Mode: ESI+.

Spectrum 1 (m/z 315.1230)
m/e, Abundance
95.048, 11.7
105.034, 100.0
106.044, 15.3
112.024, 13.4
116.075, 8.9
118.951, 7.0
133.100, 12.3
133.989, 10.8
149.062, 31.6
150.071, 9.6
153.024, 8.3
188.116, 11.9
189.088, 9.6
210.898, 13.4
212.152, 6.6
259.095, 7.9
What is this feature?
[M+H]+ of C18H18O5; best candidate, uncertain: Diethylene glycol dibenzoate, O=C(OCCOCCOC(=O)c1ccccc1)c1ccccc1. Elutes at 67 s.
Possible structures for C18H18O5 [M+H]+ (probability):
Diethylene glycol dibenzoate, O=C(OCCOCCOC(=O)c1ccccc1)c1ccccc1 0.57
none of these 0.43

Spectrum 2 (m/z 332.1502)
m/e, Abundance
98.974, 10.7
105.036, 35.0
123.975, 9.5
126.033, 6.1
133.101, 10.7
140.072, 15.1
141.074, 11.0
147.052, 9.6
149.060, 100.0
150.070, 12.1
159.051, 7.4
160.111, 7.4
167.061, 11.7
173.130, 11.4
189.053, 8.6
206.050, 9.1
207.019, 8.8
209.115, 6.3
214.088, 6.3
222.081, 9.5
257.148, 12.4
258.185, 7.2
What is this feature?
Tentative composition C18H22NO5+. Elutes at 243 s.
Possible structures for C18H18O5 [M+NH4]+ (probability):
Diethylene glycol dibenzoate, O=C(OCCOCCOC(=O)c1ccccc1)c1ccccc1 0.30
none of these 0.70

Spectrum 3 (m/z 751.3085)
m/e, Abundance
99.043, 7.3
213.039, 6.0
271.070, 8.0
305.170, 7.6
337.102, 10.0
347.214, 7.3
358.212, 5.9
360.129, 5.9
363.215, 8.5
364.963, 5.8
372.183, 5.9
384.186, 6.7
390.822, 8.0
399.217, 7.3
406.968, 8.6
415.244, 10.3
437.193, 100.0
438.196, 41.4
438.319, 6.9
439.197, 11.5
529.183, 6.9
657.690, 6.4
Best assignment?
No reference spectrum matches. Candidate ion formulas, none certain: C40H51N2O8S2+ (92% of fragment height). Elutes at 336 s.

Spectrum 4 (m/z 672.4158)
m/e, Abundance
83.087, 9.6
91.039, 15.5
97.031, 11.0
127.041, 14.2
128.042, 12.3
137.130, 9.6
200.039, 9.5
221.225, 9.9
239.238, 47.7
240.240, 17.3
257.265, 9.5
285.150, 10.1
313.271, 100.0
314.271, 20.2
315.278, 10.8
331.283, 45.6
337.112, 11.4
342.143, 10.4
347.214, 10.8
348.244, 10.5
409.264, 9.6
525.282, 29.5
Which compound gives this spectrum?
Tentative composition C31H62NO14+. Likely class: Glycerolipids. Elutes at 367 s.

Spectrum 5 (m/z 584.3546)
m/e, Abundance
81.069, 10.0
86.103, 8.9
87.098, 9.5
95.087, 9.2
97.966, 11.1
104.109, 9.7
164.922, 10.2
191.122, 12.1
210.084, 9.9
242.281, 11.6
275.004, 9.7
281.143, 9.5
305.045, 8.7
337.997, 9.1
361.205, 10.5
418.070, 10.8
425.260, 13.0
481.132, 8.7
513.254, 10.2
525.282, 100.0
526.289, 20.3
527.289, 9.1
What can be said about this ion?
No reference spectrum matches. No formula scored well. Mass differences fit C3H9N to 525.282. Elutes at 367 s.

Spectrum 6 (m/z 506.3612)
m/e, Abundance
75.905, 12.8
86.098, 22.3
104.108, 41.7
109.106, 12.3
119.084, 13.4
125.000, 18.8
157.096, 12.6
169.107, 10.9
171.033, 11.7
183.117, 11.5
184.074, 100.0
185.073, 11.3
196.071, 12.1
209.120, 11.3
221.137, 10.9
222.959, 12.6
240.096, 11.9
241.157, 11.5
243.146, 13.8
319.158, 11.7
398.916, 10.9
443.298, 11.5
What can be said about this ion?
Peaks explained: 184.074 C5H15NO4P+, 104.108 C5H14NO+. Composition C26H53NO6P+; not identified further. Elutes at 378 s.

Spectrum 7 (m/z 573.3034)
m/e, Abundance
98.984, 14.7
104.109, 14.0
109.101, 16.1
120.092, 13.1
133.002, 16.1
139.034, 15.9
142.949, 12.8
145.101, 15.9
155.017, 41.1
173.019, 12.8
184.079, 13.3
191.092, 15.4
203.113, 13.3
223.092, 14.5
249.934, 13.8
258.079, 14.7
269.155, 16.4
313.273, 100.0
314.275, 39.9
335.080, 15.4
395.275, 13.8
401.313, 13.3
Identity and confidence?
A weak lead: LPI 16:0, C25H49O12P, [M+H]+. Elutes at 387 s.

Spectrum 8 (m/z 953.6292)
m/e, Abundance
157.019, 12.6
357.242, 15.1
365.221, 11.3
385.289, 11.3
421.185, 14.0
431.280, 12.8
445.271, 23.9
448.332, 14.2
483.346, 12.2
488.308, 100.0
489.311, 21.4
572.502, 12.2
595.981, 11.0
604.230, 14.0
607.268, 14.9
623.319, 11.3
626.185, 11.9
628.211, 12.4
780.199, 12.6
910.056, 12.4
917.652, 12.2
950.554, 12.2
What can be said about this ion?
A weak lead: LPE O-18:1, C23H48NO6P, [2M+Na]+. Another ion of the same compound would help confirm this. Elutes at 422 s.

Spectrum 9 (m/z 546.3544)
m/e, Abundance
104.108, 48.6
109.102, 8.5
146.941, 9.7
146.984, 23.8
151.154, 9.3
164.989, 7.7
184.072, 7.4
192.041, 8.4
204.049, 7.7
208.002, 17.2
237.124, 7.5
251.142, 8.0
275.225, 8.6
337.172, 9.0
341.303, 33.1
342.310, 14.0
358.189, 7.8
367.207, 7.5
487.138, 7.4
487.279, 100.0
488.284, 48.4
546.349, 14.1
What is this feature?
Fragments: 487.279 C23H45NaO7P+, 341.303 C21H41O3+, 146.984 C4H4O4P+, 109.102 C8H13+. A weak lead: LPC 18:0, C26H54NO7P, [M+Na]+. Elutes at 423 s.

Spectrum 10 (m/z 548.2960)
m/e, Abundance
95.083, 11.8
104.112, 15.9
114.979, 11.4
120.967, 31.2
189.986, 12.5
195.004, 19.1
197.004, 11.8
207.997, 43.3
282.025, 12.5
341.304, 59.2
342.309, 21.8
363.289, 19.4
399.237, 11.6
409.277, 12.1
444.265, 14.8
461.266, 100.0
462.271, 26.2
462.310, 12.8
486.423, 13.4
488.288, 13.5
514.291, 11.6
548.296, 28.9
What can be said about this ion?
Main product ions: 341.304 C21H41O3+, 207.997 C3H8NNaO6P+. Likely the lipid LPS 18:0 (C24H48NO9P, [M+Na]+). Elutes at 429 s.

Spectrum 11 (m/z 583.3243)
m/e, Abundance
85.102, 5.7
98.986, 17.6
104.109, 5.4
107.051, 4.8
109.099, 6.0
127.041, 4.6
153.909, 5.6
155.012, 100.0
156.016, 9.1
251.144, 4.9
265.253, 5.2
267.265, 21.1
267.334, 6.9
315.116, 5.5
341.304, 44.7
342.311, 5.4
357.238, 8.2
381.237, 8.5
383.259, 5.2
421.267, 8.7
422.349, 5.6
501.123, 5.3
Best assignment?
Tentative composition C27H52O11P+. Elutes at 431 s.

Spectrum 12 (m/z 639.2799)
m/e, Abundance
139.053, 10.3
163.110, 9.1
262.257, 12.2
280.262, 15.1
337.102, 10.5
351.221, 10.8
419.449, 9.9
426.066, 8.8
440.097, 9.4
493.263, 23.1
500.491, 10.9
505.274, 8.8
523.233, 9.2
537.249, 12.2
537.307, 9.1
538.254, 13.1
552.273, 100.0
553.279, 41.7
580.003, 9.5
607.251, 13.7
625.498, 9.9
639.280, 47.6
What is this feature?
Tentative composition C36H39N4O7+. A better scan would help confirm this. Elutes at 486 s.

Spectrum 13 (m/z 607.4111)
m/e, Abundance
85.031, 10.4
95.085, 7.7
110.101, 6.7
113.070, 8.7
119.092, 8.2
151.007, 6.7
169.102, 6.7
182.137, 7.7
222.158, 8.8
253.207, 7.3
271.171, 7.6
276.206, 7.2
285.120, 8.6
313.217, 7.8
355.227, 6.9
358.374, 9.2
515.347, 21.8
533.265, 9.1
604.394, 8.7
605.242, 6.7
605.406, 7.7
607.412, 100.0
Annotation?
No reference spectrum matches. No formula scored well. Low-mass fragments fit 169.102 C13H13+, 95.085 C7H11+. Elutes at 495 s.

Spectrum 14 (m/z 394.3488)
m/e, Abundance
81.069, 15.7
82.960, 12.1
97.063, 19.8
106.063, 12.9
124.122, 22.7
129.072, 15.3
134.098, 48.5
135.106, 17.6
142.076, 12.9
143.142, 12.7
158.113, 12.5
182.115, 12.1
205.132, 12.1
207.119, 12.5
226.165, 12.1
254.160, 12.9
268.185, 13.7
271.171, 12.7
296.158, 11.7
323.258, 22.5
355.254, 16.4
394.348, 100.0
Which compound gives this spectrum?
Composition C28H44N+; not identified further. A better scan would help confirm this. Some main peaks are unassigned, so the spectrum may be mixed. Elutes at 587 s.

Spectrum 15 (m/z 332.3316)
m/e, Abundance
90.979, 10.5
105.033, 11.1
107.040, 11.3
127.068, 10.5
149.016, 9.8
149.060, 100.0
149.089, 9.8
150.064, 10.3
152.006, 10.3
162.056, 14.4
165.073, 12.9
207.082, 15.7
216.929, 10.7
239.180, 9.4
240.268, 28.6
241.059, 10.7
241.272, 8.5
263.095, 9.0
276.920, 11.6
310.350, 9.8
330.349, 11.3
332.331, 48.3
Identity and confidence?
Tentative composition C23H42N+. Some main peaks are unassigned, so the spectrum may be mixed. Elutes at 681 s.

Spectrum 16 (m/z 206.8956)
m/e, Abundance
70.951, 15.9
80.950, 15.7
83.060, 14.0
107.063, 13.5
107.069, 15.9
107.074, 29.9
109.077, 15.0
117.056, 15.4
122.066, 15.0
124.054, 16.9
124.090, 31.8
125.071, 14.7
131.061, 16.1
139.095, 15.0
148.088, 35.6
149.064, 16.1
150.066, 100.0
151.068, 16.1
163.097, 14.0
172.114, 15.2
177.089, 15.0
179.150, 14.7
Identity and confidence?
Tentative composition C5HBrKN2+. Some main peaks are unassigned, so the spectrum may be mixed. Elutes at 695 s.

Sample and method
Sample origin: Porites
Instrument: maXis
Study design: Coral (Porites) samples were collected to allow 3D visualization of the coral metabolome.
Material: coral tissue
Study: 3D Coral Metabolomics
Keywords: coral
Accession: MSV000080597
